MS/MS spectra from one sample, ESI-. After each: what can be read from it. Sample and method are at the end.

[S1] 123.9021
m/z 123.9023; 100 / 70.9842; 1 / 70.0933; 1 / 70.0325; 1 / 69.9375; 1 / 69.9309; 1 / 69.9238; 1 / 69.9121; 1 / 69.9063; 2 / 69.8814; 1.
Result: Likely inorganic or metal-containing ion.

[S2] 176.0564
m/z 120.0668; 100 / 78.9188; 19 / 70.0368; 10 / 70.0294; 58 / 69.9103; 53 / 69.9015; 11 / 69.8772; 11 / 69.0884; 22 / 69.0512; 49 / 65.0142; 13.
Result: Likely formula C6H11NO5 ([M-H]-, ion C6H10NO5-). Much of the strong signal is not assigned to this ion.

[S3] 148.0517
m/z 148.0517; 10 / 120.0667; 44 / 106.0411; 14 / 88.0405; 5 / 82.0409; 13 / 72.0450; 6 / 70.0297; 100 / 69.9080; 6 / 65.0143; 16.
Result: Likely formula C7H7N3O ([M-H]-, ion C7H6N3O-).
Candidates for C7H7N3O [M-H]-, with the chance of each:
- 1-(2-oxopropyl)pyrazole-4-carbonitrile, CC(=O)Cn1cc(C#N)cn1: 5%
- 7-methyl-8H-imidazo[1,2-a]pyrimidin-5-one, Cc1cc(=O)n2ccnc2[nH]1: 4%
- N-(2,2-dicyanoethyl)prop-2-enamide, C=CC(=O)NCC(C#N)C#N: 3%
- other: 88%
Peak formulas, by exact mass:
- 65.0143 C3HN2- (loss of C4H5NO)
- 70.0297 C3H4NO- (loss of C4H2N2)
- 82.0409 C3H4N3- (loss of C4H2O)
- 106.0411 C5H4N3- (loss of C2H2O)
- 148.0517 precursor
